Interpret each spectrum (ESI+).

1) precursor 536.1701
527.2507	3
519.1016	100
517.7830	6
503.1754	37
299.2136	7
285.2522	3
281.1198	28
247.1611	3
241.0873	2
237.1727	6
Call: Likely siloxane background ion. A better scan would help confirm this. Eluted at 82.7 min.

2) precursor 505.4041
497.1583	5
489.3809	4
488.3762	100	C30H50NO4+ (NH3 lost)
487.4471	38
478.3374	7
471.2578	3
453.5244	4
447.1084	6
445.2796	3
431.3511	4
411.1376	4
380.4689	3
337.3034	3
319.2605	3
299.3302	4
297.3251	5
281.0933	6
271.1494	3
255.1879	3
223.1270	3
209.1637	8
191.1616	5
Call: Tentative composition C30H53N2O4+. Eluted at 82.2 min.

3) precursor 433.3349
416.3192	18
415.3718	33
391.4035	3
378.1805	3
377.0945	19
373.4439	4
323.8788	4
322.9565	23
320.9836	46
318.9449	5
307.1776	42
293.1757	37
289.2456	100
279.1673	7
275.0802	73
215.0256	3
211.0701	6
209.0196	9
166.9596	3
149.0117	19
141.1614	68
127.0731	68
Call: Tentative composition C27H45O4+. Some main peaks are unassigned, so the spectrum may be mixed. Eluted at 81.7 min.

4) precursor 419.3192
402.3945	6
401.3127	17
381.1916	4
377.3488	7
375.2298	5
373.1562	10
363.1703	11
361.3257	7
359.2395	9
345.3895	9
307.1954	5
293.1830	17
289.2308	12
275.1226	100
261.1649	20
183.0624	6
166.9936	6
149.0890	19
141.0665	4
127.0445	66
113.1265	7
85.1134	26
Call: Tentative composition C26H43O4+. Some main peaks are unassigned, so the spectrum may be mixed. Eluted at 83.5 min.

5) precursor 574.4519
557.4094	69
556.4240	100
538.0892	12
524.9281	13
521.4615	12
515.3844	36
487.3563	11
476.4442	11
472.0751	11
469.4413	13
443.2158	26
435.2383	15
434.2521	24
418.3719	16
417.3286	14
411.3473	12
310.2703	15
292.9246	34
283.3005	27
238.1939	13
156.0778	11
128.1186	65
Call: Tentative composition C35H60NO5+. Eluted at 85.7 min.

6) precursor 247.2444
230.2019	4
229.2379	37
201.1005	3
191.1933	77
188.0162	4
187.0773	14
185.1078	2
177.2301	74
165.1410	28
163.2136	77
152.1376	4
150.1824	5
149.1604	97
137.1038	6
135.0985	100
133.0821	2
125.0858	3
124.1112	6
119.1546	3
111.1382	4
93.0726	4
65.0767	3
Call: Composition C18H31+; not identified further. A better scan would help confirm this. Some main peaks are unassigned, so the spectrum may be mixed. Eluted at 84.5 min.

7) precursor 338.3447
338.3444	100	C22H44NO+ precursor
321.3177	32	C22H41O+ (NH3 lost)
303.3068	45	C22H39+ (H2O + NH3 lost)
177.1657	15	C13H21+
163.1495	20	C12H19+
149.1334	35	C11H17+
142.1238	23	C8H16NO+
139.1127	16	C9H15O+
135.1178	46	C10H15+
128.1080	29	C7H14NO+
125.1336	15	C9H17+
123.1176	18	C9H15+
121.1021	30	C9H13+
114.0924	48	C6H12NO+
111.1179	42	C8H15+
111.0815	24	C7H11O+
109.1021	43	C8H13+
107.0865	16	C8H11+
100.0765	31	C5H10NO+
97.1020	73	C7H13+
97.0656	20	C6H9O+
95.0864	45	C7H11+
Call: Likely formula C22H43NO ([M+H]+, ion C22H44NO+). Eluted at 81.8 min.

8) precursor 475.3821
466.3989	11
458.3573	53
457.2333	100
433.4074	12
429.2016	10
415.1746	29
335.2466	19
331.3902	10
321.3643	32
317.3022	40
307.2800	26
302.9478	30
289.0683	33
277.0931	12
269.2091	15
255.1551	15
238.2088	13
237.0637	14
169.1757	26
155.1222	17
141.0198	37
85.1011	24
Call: Tentative composition C30H51O4+. A better scan would help confirm this. Some main peaks are unassigned, so the spectrum may be mixed. Eluted at 84.7 min.

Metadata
Species: Mus musculus
MS platform: LTQ Orbitrap Velos
Preparation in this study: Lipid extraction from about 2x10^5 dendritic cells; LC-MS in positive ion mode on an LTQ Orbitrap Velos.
Treatment: West Nile virus wild type (WNV-NY)
Material: dendritic cells
Time: 24 h
Method: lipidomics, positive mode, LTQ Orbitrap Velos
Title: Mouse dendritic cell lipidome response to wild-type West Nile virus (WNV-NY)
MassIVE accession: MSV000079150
